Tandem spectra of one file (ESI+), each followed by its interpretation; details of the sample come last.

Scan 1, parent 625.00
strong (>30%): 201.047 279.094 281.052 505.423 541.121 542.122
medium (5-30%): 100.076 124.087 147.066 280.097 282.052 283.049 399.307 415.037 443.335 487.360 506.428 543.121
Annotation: Reads as siloxane background ion. A better scan would help confirm this. (p = 0.93). Observed at 14.6 min.

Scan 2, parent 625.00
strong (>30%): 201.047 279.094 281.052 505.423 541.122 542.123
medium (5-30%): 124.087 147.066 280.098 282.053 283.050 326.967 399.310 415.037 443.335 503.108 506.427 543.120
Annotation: Reads as siloxane background ion. A better scan would help confirm this. (p = 0.93). Observed at 14.6 min.

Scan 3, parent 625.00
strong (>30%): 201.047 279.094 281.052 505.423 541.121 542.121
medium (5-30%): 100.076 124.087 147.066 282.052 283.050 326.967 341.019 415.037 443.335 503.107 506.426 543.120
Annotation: Reads as siloxane background ion. A better scan would help confirm this. (p = 0.93). Observed at 14.6 min.

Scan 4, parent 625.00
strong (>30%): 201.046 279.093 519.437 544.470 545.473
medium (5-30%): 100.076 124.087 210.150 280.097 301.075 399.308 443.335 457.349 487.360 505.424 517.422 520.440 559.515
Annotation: Reads as siloxane background ion. A better scan would help confirm this. (p = 0.93). Observed at 14.7 min.

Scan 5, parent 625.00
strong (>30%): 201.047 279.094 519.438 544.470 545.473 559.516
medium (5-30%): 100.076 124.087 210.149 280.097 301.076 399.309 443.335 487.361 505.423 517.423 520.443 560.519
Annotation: Reads as siloxane background ion. A better scan would help confirm this. (p = 0.93). Observed at 14.7 min.

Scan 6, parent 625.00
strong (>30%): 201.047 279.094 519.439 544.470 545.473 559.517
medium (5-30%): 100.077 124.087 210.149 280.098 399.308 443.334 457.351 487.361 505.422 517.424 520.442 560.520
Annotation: Reads as siloxane background ion. A better scan would help confirm this. (p = 0.93). Observed at 14.7 min.

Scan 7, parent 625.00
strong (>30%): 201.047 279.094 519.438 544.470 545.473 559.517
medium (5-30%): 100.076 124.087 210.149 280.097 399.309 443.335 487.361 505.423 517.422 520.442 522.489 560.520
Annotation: Reads as siloxane background ion. A better scan would help confirm this. (p = 0.93). Observed at 14.7 min.

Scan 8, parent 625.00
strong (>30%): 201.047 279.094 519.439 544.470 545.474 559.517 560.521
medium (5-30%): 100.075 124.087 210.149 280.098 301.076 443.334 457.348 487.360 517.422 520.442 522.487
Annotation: Reads as siloxane background ion. A better scan would help confirm this. (p = 0.93). Observed at 14.7 min.

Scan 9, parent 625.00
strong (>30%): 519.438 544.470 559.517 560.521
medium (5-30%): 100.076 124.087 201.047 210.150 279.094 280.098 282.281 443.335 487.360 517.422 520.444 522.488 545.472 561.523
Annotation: Reads as siloxane background ion. A better scan would help confirm this. (p = 0.93). Observed at 14.7 min.

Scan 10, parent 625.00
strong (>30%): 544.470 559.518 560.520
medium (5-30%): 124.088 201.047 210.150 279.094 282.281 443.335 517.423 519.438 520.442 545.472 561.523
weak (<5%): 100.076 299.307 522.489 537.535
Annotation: Reads as siloxane background ion. A better scan would help confirm this. (p = 0.93). Observed at 14.7 min.

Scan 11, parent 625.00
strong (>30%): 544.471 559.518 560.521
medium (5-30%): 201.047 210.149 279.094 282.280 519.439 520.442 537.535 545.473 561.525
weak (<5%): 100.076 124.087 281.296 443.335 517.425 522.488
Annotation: Reads as siloxane background ion. A better scan would help confirm this. (p = 0.93). Observed at 14.8 min.

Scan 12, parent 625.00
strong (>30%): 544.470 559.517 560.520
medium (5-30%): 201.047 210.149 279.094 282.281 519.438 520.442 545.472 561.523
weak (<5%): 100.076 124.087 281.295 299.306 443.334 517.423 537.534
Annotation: Reads as siloxane background ion. A better scan would help confirm this. (p = 0.93). Observed at 14.8 min.

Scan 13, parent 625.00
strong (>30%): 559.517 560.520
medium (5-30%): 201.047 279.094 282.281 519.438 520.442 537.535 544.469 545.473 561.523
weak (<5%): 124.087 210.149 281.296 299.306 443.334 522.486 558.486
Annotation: Reads as siloxane background ion. A better scan would help confirm this. (p = 0.93). Observed at 14.8 min.

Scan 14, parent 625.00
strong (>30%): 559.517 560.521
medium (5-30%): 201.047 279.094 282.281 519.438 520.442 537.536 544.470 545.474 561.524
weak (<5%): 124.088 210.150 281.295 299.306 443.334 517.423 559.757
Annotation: Reads as siloxane background ion. A better scan would help confirm this. (p = 0.93). Observed at 14.8 min.

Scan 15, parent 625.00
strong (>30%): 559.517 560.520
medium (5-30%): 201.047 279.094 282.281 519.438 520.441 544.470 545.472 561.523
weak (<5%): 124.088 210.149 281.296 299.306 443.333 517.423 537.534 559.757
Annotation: Reads as siloxane background ion. A better scan would help confirm this. (p = 0.93). Observed at 14.8 min.

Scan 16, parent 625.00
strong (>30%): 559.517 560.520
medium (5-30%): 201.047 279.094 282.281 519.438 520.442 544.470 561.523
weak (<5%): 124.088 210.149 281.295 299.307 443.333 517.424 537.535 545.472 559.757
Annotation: Reads as siloxane background ion. A better scan would help confirm this. (p = 0.93). Observed at 14.8 min.

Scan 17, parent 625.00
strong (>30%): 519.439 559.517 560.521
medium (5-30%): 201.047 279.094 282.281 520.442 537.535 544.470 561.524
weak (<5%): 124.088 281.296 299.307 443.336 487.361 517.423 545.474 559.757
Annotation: Reads as siloxane background ion. A better scan would help confirm this. (p = 0.93). Observed at 14.8 min.

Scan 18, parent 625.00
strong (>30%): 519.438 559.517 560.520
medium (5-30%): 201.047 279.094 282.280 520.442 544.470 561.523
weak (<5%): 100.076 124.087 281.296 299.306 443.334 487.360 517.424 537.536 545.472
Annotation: Reads as siloxane background ion. A better scan would help confirm this. (p = 0.93). Observed at 14.8 min.

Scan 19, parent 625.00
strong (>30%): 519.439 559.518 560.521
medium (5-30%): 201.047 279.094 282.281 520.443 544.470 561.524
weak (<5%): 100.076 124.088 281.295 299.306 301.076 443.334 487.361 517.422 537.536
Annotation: Reads as siloxane background ion. A better scan would help confirm this. (p = 0.93). Observed at 14.8 min.

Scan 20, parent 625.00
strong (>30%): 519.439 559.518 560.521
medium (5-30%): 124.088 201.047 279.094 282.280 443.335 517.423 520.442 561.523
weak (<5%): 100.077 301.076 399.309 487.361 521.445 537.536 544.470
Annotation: Reads as siloxane background ion. A better scan would help confirm this. (p = 0.93). Observed at 14.8 min.

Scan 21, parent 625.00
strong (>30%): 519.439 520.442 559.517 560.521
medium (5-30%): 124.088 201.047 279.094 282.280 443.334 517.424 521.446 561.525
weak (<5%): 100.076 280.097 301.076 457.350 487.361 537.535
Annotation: Reads as siloxane background ion. A better scan would help confirm this. (p = 0.93). Observed at 14.8 min.

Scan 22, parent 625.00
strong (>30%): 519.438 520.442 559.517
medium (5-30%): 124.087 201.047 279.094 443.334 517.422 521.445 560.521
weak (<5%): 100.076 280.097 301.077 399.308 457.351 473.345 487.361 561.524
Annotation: Reads as siloxane background ion. A better scan would help confirm this. (p = 0.93). Observed at 14.8 min.

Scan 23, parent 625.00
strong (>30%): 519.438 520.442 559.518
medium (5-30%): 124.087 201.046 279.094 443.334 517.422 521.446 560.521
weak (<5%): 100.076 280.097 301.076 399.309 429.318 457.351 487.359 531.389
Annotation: Reads as siloxane background ion. A better scan would help confirm this. (p = 0.93). Observed at 14.8 min.

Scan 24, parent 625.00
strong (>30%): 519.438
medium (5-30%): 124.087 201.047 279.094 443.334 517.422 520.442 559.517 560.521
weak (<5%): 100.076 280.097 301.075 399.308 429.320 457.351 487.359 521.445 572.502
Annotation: Reads as siloxane background ion. A better scan would help confirm this. (p = 0.93). Observed at 14.8 min.

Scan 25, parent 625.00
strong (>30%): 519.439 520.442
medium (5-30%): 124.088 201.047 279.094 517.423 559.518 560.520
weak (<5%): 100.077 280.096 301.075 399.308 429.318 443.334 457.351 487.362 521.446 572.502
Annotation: Reads as siloxane background ion. A better scan would help confirm this. (p = 0.93). Observed at 14.8 min.

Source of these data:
Source given for the study: cover crops
Sample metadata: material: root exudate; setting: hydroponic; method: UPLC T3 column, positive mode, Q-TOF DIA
Project: CoverCrop RootExudates LCMS/MS DIA
